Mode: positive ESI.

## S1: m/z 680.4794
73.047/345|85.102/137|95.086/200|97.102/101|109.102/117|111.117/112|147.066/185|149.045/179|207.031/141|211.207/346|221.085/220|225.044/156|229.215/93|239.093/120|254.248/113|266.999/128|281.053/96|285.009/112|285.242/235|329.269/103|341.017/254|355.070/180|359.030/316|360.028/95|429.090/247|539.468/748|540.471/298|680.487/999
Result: Small ions: 111.117 C8H15+, 109.102 C8H13+, 97.102 C7H13+, 95.086 C7H11+, 85.102 C6H13+. Retention time: 1146 s.

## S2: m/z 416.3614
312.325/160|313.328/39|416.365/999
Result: Ion C25H51ClNO+, likely [M+H]+ of C25H50ClNO; structure open. This scan alone may not settle the call. Retention time: 1152 s.
Peak formulas, by exact mass: 312.325: C20H42NO+ | 416.365: C25H51ClNO+ (precursor)
Ranked candidates for C25H50ClNO [M+H]+: CCCCCCCCCCCCCCCCCCCC(=O)NCCCCCCl (in silico) (0.17) | other (0.83)

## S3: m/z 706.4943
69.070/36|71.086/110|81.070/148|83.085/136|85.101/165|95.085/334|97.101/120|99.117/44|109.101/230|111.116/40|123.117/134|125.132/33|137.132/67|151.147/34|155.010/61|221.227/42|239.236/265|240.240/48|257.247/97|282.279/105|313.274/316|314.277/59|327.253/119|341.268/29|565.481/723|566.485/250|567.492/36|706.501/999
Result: [M+H]+ of C37H72NO9P; a weak lead is CCCCCCCCCCCCCCCC(=O)NCCOP(=O)(O)OCC(COC(=O)CCCCC)OC(=O)CCCCCCCCC or something close to it. Class: Glycerophospholipids. Retention time: 1154 s.
Peak formulas, by exact mass: 69.070: C5H9+ | 71.086: C5H11+ | 81.070: C6H9+ | 83.085: C6H11+ | 85.101: C6H13+ | 95.085: C7H11+ | 97.101: C7H13+ | 99.117: C7H15+ | 109.101: C8H13+ | 111.116: C8H15+ | 123.117: C9H15+ | 125.132: C9H17+ | 137.132: C10H17+ | 151.147: C11H19+ | 155.010: C3H8O5P+ | 221.227: C16H29+ | 239.236: C16H31O+ | 257.247: C16H33O2+ | 282.279: C18H36NO+ | 313.274: C19H37O3+ | 327.253: C19H35O4+ | 341.268: C20H37O4+ | 565.481: C35H65O5+ | 567.492: C35H68O3P+ | 706.501: C37H73NO9P+ (precursor)

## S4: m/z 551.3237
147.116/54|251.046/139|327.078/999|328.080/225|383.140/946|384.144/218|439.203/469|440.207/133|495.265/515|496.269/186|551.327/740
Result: [M+H]+ of C34H47O4P; best candidate, uncertain: bis(2,4-ditert-butylphenyl) phenyl phosphate, CC(C)(C)c1ccc(OP(=O)(Oc2ccccc2)Oc2ccc(C(C)(C)C)cc2C(C)(C)C)c(C(C)(C)C)c1. Class: Organic phosphoric acids and derivatives. Retention time: 1157 s.
Peak formulas, by exact mass: 147.116: C11H15+ | 251.046: C12H12O4P+ | 327.078: C18H16O4P+ | 383.140: C22H24O4P+ | 439.203: C26H32O4P+ | 495.265: C30H40O4P+ (C4H8 lost) | 551.327: C34H48O4P+ (precursor)
Ranked candidates for C34H47O4P [M+H]+: bis(2,4-ditert-butylphenyl) phenyl phosphate, CC(C)(C)c1ccc(OP(=O)(Oc2ccccc2)Oc2ccc(C(C)(C)C)cc2C(C)(C)C)c(C(C)(C)C)c1 (0.69) | other (0.31)

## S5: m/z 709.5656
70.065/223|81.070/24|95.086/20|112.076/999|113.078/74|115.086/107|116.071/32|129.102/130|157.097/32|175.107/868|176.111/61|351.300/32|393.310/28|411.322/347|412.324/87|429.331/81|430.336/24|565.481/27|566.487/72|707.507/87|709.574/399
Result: Small ions: 115.086 C5H11N2O+, 70.065 C4H8N+. Possible markers: 70.065 (proline immonium). Retention time: 1176 s.

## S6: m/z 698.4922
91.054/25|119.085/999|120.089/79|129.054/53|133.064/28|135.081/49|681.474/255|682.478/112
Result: Ion C42H68NO7+, likely [M+NH4]+ of C42H64O7; structure open. Retention time: 1206 s.
Peak formulas, by exact mass: 119.085: C9H11+ | 129.054: C6H9O3+ | 135.081: C9H11O+ | 681.474: C42H65O7+ (NH3 lost)
Ranked candidates for C42H64O7 [M+NH4]+: CCCCCCCCCCCCCCCCCC(=O)OCC(O)C1OC(c2ccc(C)c(C)c2)OC2COC(c3ccc(C)c(C)c3)OC21 (0.33) | other (0.67)

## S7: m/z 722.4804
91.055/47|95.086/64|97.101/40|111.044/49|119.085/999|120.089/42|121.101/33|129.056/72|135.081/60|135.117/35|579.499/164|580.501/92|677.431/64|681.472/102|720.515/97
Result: Small ions: 119.085 C9H11+, 95.086 C7H11+. Retention time: 1206 s.

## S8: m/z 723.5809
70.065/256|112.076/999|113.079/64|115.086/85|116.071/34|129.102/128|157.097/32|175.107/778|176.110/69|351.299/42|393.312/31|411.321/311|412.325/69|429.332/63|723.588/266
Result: Tentative composition C42H79N2O7+. Retention time: 1219 s.
Peak formulas, by exact mass: 70.065: C4H8N+ | 112.076: C6H10NO+ | 115.086: C5H11N2O+ | 129.102: C6H13N2O+ | 175.107: C7H15N2O3+ | 351.299: C21H39N2O2+ | 411.321: C23H43N2O4+ | 429.332: C23H45N2O5+ | 723.588: C42H79N2O7+ (precursor)

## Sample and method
Organism: Burkholderia
Acquired on: impact
Extract: ethyl acetate
Time: 48 h
Medium: LB
Title: Burkholderia trimethoprim LB
